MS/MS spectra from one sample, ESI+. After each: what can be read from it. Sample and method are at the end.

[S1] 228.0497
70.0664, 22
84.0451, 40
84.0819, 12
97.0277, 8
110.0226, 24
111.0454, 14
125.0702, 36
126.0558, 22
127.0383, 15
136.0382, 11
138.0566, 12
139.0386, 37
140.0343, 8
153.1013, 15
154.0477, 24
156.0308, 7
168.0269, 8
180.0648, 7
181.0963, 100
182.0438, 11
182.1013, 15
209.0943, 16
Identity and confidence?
Tentative composition C9H10NO6+. This scan alone may not settle the call. Retention time: 0.6 min.

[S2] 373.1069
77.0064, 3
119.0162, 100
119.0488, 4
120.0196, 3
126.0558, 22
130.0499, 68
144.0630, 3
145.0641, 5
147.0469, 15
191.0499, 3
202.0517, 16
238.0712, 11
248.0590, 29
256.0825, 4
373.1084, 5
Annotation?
Fragments with one fitting formula: 130.0499 C5H8NO3+, 126.0558 C6H8NO2+. Retention time: 0.9 min.

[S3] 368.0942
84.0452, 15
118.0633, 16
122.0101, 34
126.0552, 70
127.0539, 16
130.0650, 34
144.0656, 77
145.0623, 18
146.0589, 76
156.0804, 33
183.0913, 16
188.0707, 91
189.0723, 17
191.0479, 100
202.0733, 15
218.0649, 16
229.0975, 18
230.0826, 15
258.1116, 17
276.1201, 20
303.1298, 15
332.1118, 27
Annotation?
Fragments with one fitting formula: 156.0804 C11H10N+, 144.0656 C6H10NO3+, 130.0650 C9H8N+, 127.0539 C10H7+, 126.0552 C6H8NO2+, 84.0452 C4H6NO+. Retention time: 0.9 min.

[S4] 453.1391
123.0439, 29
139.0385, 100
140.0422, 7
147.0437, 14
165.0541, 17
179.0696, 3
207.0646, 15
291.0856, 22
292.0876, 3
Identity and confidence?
Tentatively Catechin 7-O-glucopyranoside, OCC1OC(Oc2cc(O)c3c(c2)OC(c2ccc(O)c(O)c2)C(O)C3)C(O)C(O)C1O or a related isomer (C21H24O11, [M+H]+). Class: Flavonoids. Retention time: 0.9 min.
Candidates for C21H24O11 [M+H]+, with the chance of each: 0.32 Catechin 7-O-glucopyranoside, OCC1OC(Oc2cc(O)c3c(c2)OC(c2ccc(O)c(O)c2)C(O)C3)C(O)C(O)C1O; 0.17 Catechin-5-O-glucoside, OCC1OC(Oc2cc(O)cc3c2CC(O)C(c2ccc(O)c(O)c2)O3)C(O)C(O)C1O; 0.07 Catechin 4'-O-glucopyranoside, OCC1OC(Oc2ccc(C3Oc4cc(O)cc(O)c4CC3O)cc2O)C(O)C(O)C1O; 0.05 Catechin 3'-glucoside, OCC1OC(Oc2cc(C3Oc4cc(O)cc(O)c4CC3O)ccc2O)C(O)C(O)C1O; 0.39 something else
Annotated peaks: 123.0439 C7H7O2+; 139.0385 C7H7O3+; 147.0437 C9H7O2+; 165.0541 C9H9O3+; 207.0646 C11H11O4+; 291.0856 C15H15O6+

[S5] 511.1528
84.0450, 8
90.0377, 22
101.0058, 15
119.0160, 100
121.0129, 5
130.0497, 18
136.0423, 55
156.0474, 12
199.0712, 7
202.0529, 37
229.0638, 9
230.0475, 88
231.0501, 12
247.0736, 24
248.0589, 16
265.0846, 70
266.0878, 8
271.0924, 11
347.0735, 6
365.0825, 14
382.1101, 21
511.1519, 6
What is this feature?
C18H31N4O9S2+; most likely C18H30N4O9S2 as [M+H]+. No structure assigned. Class: Carboxylic acids and derivatives. Retention time: 0.9 min.
Candidates for C18H30N4O9S2 [M+H]+, with the chance of each: 0.20 CSCC(NC(=O)CCC(NC(=O)C(CSC)NC(=O)CCC(N)C(=O)O)C(=O)O)C(=O)O (in silico); 0.80 something else
Annotated peaks: 84.0450 C4H6NO+; 90.0377 C3H8NS+; 101.0058 C4H5OS+; 119.0160 C4H7O2S+; 130.0497 C5H8NO3+; 136.0423 C4H10NO2S+; 156.0474 C7H10NOS+; 199.0712 C8H11N2O4+; 202.0529 C8H12NO3S+; 230.0475 C9H12NO4S+; 248.0589 C9H14NO5S+; 347.0735 C13H19N2O5S2+; 365.0825 C13H21N2O6S2+; 382.1101 C13H24N3O6S2+; 511.1519 C18H31N4O9S2+ (precursor)

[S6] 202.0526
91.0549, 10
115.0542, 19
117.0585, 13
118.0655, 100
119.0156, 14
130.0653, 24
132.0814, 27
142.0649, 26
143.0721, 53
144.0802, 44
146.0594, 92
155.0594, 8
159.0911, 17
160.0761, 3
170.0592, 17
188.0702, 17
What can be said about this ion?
Fragments with one fitting formula: 91.0549 C7H7+. Retention time: 1.0 min.

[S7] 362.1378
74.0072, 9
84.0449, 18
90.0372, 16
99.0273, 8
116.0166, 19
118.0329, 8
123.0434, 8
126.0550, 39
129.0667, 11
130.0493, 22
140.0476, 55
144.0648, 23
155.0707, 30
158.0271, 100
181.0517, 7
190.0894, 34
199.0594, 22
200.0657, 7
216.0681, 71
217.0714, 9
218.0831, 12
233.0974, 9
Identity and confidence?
Tentative composition C14H24N3O6S+. Retention time: 1.0 min.
Annotated peaks: 84.0449 C4H6NO+; 90.0372 C3H8NS+; 116.0166 C4H6NOS+; 118.0329 C4H8NOS+; 123.0434 C7H7O2+; 126.0550 C6H8NO2+; 129.0667 C5H9N2O2+; 130.0493 C5H8NO3+; 144.0648 C6H10NO3+; 155.0707 C8H11O3+; 158.0271 C6H8NO2S+; 190.0894 C8H16NO2S+; 199.0594 C9H11O5+; 216.0681 C9H14NO3S+; 218.0831 C9H16NO3S+

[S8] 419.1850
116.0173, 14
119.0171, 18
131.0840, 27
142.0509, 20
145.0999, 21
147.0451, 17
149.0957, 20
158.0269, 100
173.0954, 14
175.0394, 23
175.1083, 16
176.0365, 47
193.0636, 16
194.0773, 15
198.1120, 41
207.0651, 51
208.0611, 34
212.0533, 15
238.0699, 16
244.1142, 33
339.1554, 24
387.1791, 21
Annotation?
Unknown. Retention time: 1.3 min.

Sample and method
Source given for the study: food metagenome
Mass spectrometer: maXis
Study design: Untargeted metabolomics of a plate of diverse complex foods from the Global FoodOmics project, extracted with ethanol. The runs cover many different foods with no controlled comparison, plus solvent blanks and a standard mix.
Preparation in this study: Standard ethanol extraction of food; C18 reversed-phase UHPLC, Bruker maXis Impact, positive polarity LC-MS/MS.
Extract: ethanol
Method: C18 RP-UHPLC, maXis Impact, positive LC-MS/MS
Dataset: GFOP - Food - Plate13 complex
MassIVE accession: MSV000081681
